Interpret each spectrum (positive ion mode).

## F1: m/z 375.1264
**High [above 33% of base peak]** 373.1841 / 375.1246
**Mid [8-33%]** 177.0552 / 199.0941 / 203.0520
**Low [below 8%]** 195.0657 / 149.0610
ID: Ion formula probably C14H24NaO10+. A better scan would help confirm this. Retention 169 s.

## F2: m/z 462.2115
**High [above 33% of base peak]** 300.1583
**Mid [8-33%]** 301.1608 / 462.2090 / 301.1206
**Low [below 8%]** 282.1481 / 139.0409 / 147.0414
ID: Ion formula probably C24H32NO8+. (p = 0.71). Retention 180 s.
Peak formulas, by exact mass: 462.2090: C24H32NO8+ precursor; 301.1206: C21H17O2+ (C3H15NO6 lost); 300.1583: C18H22NO3+ (C6H10O5 lost); 282.1481: C18H20NO2+ (C6H12O6 lost)
Structure candidates for C24H31NO8 [M+H]+, most likely first: grycoerysodine, COc1cc2c(cc1OC1OC(CO)C(O)C(O)C1O)CCN1CC=C3C=CC(OC)CC321 (21%); something else (79%)

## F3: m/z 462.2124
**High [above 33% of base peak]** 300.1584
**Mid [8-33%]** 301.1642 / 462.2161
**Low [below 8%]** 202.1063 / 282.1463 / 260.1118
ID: Ion C24H32NO8+, likely [M+H]+ of C24H31NO8; structure open. (p = 0.71). Retention 185 s.
Peak formulas, by exact mass: 300.1584: C18H22NO3+ (C6H10O5 lost); 260.1118: C11H18NO6+; 202.1063: C9H16NO4+
Structure candidates for C24H31NO8 [M+H]+, most likely first: grycoerysodine, COc1cc2c(cc1OC1OC(CO)C(O)C(O)C1O)CCN1CC=C3C=CC(OC)CC321 (21%); something else (79%)

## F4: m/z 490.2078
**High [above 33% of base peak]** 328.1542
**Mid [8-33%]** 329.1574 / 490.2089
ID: Ion formula probably C25H32NO9+. (p = 0.63). Retention 188 s.
Peak formulas, by exact mass: 490.2089: C25H32NO9+ precursor; 328.1542: C19H22NO4+ (C6H10O5 lost)

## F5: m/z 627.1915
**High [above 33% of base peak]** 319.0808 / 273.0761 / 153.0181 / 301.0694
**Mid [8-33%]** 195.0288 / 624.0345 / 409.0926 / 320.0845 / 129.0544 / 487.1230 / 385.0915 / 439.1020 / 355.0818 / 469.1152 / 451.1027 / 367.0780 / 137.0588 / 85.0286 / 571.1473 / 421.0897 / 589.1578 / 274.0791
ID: Ion C28H35O16+, likely [M+H]+ of C28H34O16; structure open. Likely class: Flavonoids. (p = 0.97). Retention 204 s.
Peak formulas, by exact mass: 385.0915: C20H17O8+; 355.0818: C19H15O7+; 319.0808: C16H15O7+; 301.0694: C16H13O6+; 273.0761: C15H13O5+; 195.0288: C9H7O5+; 153.0181: C7H5O4+; 137.0588: C8H9O2+; 129.0544: C6H9O3+; 85.0286: C4H5O2+
Structure candidates for C28H34O16 [M+H]+, most likely first: COc1ccc(C2Oc3cc(OC4OC(CO)C(O)C(O)C4OC4OC(C)C(O)C(O)C4O)cc(O)c3C(=O)C2O)cc1O (8%); COc1cc(C2Oc3cc(O)cc(O)c3C(=O)C2OC2OC(COC3OC(C)C(O)C(O)C3O)C(O)C(O)C2O)ccc1O (3%); something else (89%)

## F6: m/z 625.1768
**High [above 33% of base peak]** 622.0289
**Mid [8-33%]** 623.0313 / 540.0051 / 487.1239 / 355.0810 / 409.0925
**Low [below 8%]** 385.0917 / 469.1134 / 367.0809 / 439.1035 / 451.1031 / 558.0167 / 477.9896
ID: Composition C28H33O16+; not identified further. Some main peaks are unassigned, so the spectrum may be mixed. Retention 207 s.

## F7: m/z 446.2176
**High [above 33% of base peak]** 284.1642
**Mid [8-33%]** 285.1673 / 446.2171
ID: Ion formula probably C24H32NO7+. (p = 0.72). Retention 212 s.
Peak formulas, by exact mass: 446.2171: C24H32NO7+ precursor; 284.1642: C18H22NO2+ (C6H10O5 lost)

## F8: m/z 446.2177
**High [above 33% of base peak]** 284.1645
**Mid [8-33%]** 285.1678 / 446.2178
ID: Ion formula probably C24H32NO7+. (p = 0.72). Retention 215 s.
Peak formulas, by exact mass: 446.2178: C24H32NO7+ precursor; 284.1645: C18H22NO2+ (C6H10O5 lost)

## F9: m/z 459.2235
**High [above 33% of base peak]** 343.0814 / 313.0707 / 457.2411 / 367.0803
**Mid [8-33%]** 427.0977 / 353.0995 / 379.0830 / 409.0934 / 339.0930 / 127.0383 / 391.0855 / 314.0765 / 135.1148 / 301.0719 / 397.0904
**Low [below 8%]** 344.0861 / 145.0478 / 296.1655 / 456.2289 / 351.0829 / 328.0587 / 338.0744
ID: Ion formula probably C22H35O10+. A better scan would help confirm this. Some main peaks are unassigned, so the spectrum may be mixed. Retention 236 s.

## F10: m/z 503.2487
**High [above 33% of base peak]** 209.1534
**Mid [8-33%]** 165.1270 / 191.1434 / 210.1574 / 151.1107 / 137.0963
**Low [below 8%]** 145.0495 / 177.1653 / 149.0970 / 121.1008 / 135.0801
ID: Tentatively CC1=C(C=CC(C)OC2OC(COC3OCC(O)C(O)C3O)C(O)C(O)C2O)C(C)(C)CC(=O)C1 or a related isomer (C24H38O11, [M+H]+). Likely class: Fatty Acyls. (p = 0.50). Retention 236 s.
Peak formulas, by exact mass: 209.1534: C13H21O2+; 191.1434: C13H19O+; 165.1270: C11H17O+; 151.1107: C10H15O+; 145.0495: C6H9O4+; 137.0963: C9H13O+; 135.0801: C9H11O+; 121.1008: C9H13+
Structure candidates for C24H38O11 [M+H]+, most likely first: CC1=C(C=CC(C)OC2OC(COC3OCC(O)C(O)C3O)C(O)C(O)C2O)C(C)(C)CC(=O)C1 (25%); CC1=CC(=O)CC(C)(C)C1C=CC(C)OC1OC(COC2OC(CO)C(O)C2O)C(O)C(O)C1O (7%); CC1=C(C=CC(C)OC2OC(CO)C(O)C(O)C2OC2OCC(O)(CO)C2O)C(C)(C)CC(=O)C1 (5%); 3-Oxo-alpha-ionol 9-[apiosyl-(1->6)-glucoside], CC1=CC(=O)CC(C)(C)C1C=CC(C)OC1OC(COC2OCC(O)(CO)C2O)C(O)C(O)C1O (3%); something else (60%)

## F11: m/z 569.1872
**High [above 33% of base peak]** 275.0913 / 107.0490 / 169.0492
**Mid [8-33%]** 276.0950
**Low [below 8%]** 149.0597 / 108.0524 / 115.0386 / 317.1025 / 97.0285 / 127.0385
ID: Ion C26H33O14+, likely [M+H]+ of C26H32O14; structure open. Likely class: Flavonoids. (p = 1.00). Retention 237 s.
Peak formulas, by exact mass: 317.1025: C17H17O6+; 275.0913: C15H15O5+; 169.0492: C8H9O4+; 149.0597: C9H9O2+; 127.0385: C6H7O3+; 115.0386: C5H7O3+; 107.0490: C7H7O+; 97.0285: C5H5O2+
Structure candidates for C26H32O14 [M+H]+, most likely first: O=C(CCc1ccc(O)cc1)c1c(O)cc(O)cc1OC1OC(COC2OCC(O)C(O)C2O)C(O)C(O)C1O (30%); Phloretin xylosyl-galactoside, O=C(CCc1ccc(O)cc1)c1c(O)cc(O)cc1OC1OC(CO)C(O)C(O)C1OC1OC(CO)C(O)C1O (4%); something else (66%)

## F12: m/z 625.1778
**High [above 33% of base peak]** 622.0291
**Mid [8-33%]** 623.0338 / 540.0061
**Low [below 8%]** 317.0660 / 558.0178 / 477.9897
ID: Composition C28H33O16+; not identified further. Some main peaks are unassigned, so the spectrum may be mixed. Retention 242 s.

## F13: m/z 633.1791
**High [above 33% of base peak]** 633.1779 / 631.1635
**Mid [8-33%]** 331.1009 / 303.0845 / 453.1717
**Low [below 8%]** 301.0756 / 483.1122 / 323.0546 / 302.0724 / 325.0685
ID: Composition C28H34NaO15+; not identified further. Retention 245 s.

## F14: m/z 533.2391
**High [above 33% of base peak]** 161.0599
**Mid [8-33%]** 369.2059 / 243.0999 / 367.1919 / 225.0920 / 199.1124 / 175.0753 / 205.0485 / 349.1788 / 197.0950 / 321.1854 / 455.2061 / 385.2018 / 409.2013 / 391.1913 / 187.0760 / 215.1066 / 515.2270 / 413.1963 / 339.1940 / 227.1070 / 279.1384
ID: Tentatively Nomilinic acid, CC(=O)OC(CC(=O)O)C1(C)C(C(C)(C)O)CC(=O)C2(C)C1CCC1(C)C(c3ccoc3)OC(=O)C3OC312 or a related isomer (C28H36O10, [M+H]+). (p = 0.51). Retention 256 s.
Peak formulas, by exact mass: 515.2270: C28H35O9+ (H2O lost); 455.2061: C26H31O7+ (C2H6O3 lost); 413.1963: C24H29O6+ (C4H8O4 lost); 409.2013: C25H29O5+ (C3H8O5 lost); 391.1913: C25H27O4+ (C3H10O6 lost); 385.2018: C23H29O5+ (C5H8O5 lost); 369.2059: C23H29O4+ (C5H8O6 lost); 349.1788: C23H25O3+ (C5H12O7 lost); 339.1940: C22H27O3+ (C6H10O7 lost); 321.1854: C22H25O2+; 279.1384: C19H19O2+; 243.0999: C15H15O3+; 227.1070: C15H15O2+; 215.1066: C14H15O2+; 205.0485: C11H9O4+; 197.0950: C14H13O+; 175.0753: C11H11O2+; 161.0599: C10H9O2+
Structure candidates for C28H36O10 [M+H]+, most likely first: Nomilinic acid, CC(=O)OC(CC(=O)O)C1(C)C(C(C)(C)O)CC(=O)C2(C)C1CCC1(C)C(c3ccoc3)OC(=O)C3OC312 (41%); CC(=O)OC(C)(C)C1C(=O)CC2(C)C(CCC3(C)C(c4ccoc4)OC(=O)C4OC432)C1(C)C(O)CC(=O)O (6%); CC(=O)OC1CC2C(C)(C)OC(=O)CC(O)C2(C)C2C(O)CC3(C)C(c4ccoc4)OC(=O)C4OC43C12C (5%); something else (48%)

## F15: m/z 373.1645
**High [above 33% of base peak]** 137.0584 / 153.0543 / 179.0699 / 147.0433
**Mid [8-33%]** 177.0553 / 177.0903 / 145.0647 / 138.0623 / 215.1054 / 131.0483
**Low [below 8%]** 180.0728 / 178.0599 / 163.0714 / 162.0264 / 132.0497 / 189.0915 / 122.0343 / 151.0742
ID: Ion C21H25O6+, likely [M+H-H2O]+ of C21H26O7; structure open. A better scan would help confirm this. (p = 0.84). Retention 260 s.
Peak formulas, by exact mass: 215.1054: C14H15O2+ (C7H10O4 lost); 189.0915: C12H13O2+ (C9H12O4 lost); 179.0699: C10H11O3+ (C11H14O3 lost); 177.0903: C11H13O2+ (C10H12O4 lost); 153.0543: C8H9O3+; 151.0742: C9H11O2+; 147.0433: C9H7O2+; 145.0647: C10H9O+; 137.0584: C8H9O2+; 131.0483: C9H7O+
Structure candidates for C21H26O7 [M+H-H2O]+, most likely first: COc1cc(CCC(=O)CC(O)CCc2cc(O)c(O)c(OC)c2)ccc1O (47%); something else (53%)

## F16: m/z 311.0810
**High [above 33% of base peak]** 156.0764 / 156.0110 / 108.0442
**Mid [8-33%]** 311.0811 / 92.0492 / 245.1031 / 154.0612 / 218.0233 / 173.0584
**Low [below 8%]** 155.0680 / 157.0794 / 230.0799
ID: Likely Sulfadimethoxine, COc1cc(NS(=O)(=O)c2ccc(N)cc2)nc(OC)n1 (C12H14N4O4S, [M+H]+). Likely class: Benzene and substituted derivatives. (p = 0.79). Retention 261 s.
Peak formulas, by exact mass: 311.0811: C12H15N4O4S+ precursor; 245.1031: C12H13N4O2+ (H2O2S lost); 218.0233: C6H8N3O4S+ (piece *S(=O)(=O)Nc1cc(OC)nc(OC)n1); 156.0764: C6H10N3O2+ (piece *Nc1cc(OC)nc(OC)n1); 156.0110: C6H6NO2S+ (piece *S(=O)(=O)c1ccc(N)cc1); 154.0612: C6H8N3O2+ (piece *Nc1cc(OC)nc(OC)n1); 108.0442: C6H6NO+; 92.0492: C6H6N+ (piece *c1ccc(N)cc1)
Structure candidates for C12H14N4O4S [M+H]+, most likely first: Sulfadimethoxine, COc1cc(NS(=O)(=O)c2ccc(N)cc2)nc(OC)n1 (79%); sulphamoprine, COc1cc(OC)nc(NS(=O)(=O)c2ccc(N)cc2)n1 (9%); Sulfadoxine, COc1ncnc(NS(=O)(=O)c2ccc(N)cc2)c1OC (5%); something else (7%)

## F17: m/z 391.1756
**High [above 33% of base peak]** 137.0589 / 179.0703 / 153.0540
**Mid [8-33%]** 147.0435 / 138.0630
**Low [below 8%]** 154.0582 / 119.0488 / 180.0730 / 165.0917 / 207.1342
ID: Tentatively COc1cc(CCC(=O)CC(O)CCc2cc(O)c(O)c(OC)c2)ccc1O (C21H26O7, [M+H]+). Likely class: Diarylheptanoids. (p = 0.62). Retention 266 s.
Peak formulas, by exact mass: 179.0703: C10H11O3+; 153.0540: C8H9O3+; 147.0435: C9H7O2+; 137.0589: C8H9O2+; 119.0488: C8H7O+
Structure candidates for C21H26O7 [M+H]+, most likely first: COc1cc(CCC(=O)CC(O)CCc2cc(O)c(O)c(OC)c2)ccc1O (62%); COc1cc(CCC(=O)CC(O)CCc2ccc(O)c(OCO)c2)ccc1O (4%); something else (34%)

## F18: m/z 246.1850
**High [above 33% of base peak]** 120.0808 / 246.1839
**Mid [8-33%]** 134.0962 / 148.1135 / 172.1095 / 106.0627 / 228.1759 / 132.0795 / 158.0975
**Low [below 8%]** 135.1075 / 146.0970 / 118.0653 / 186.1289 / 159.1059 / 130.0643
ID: Ranked ion formulas (unconfirmed): C16H24NO+ (score 0.91, explains 38%). Assuming C16H24NO+: fragment formulas: 146.0970 C10H12N+, 134.0962 C9H12N+, 132.0795 C9H10N+, 130.0643 C9H8N+, 120.0808 C8H10N+, 118.0653 C8H8N+. Retention 270 s.

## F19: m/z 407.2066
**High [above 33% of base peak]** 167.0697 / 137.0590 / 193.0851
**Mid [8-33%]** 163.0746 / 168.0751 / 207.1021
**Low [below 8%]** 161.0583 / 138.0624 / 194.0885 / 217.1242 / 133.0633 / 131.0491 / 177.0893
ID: Tentatively COc1cc(CCC(O)CC(O)CCc2cc(OC)c(O)c(OC)c2)ccc1O (C22H30O7, [M+H]+). Likely class: Diarylheptanoids. (p = 0.66). Retention 276 s.
Peak formulas, by exact mass: 193.0851: C11H13O3+; 167.0697: C9H11O3+; 163.0746: C10H11O2+; 161.0583: C10H9O2+; 137.0590: C8H9O2+; 131.0491: C9H7O+
Structure candidates for C22H30O7 [M+H]+, most likely first: COc1cc(CCC(O)CC(O)CCc2cc(OC)c(O)c(OC)c2)ccc1O (66%); something else (34%)

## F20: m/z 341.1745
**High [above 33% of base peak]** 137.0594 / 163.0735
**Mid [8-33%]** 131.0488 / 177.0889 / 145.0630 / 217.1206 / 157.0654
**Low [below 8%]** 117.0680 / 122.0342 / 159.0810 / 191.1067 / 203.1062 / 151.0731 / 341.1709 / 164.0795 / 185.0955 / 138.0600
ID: Composition C21H25O4+; not identified further. A better scan would help confirm this. (p = 0.98). Retention 279 s.
Peak formulas, by exact mass: 341.1709: C21H25O4+ precursor; 203.1062: C13H15O2+ (C8H10O2 lost); 191.1067: C12H15O2+ (C9H10O2 lost); 185.0955: C13H13O+ (C8H12O3 lost); 159.0810: C11H11O+ (C10H14O3 lost); 157.0654: C11H9O+ (C10H16O3 lost); 137.0594: C8H9O2+; 131.0488: C9H7O+

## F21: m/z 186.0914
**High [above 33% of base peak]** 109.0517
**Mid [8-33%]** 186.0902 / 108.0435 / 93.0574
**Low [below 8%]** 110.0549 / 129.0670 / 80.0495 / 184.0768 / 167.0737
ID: Likely 4-Hydroxydiphenylamine, Oc1ccc(Nc2ccccc2)cc1 or a close isomer (C12H11NO, [M+H]+). (p = 0.70). Retention 308 s.
Peak formulas, by exact mass: 186.0902: C12H12NO+ precursor; 109.0517: C6H7NO+•; 108.0435: C6H6NO+ (C6H6 lost); 93.0574: C6H7N+•; 80.0495: C5H6N+ (C7H6O lost)
Structure candidates for C12H11NO [M+H]+, most likely first: 4-Hydroxydiphenylamine, Oc1ccc(Nc2ccccc2)cc1 (46%); 3-hydroxydiphenylamine, Oc1cccc(Nc2ccccc2)c1 (8%); something else (46%)

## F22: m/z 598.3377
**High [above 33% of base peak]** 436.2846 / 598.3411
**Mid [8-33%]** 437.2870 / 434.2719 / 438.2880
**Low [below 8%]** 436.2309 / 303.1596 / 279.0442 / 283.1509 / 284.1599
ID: Ranked ion formulas (unconfirmed): C32H49NNaO8+ (score 0.09, explains 100%). Precursor loses C6H10O5 to 436.2846. Retention 314 s.

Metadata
Source given for the study: food metagenome
Acquired on: maXis
Sample metadata: method: C18 reverse phase, positive ESI, maXis Impact HD; material: beverage; extract: ethanol-water
Title: GFOP - Food - Plate1-26;28
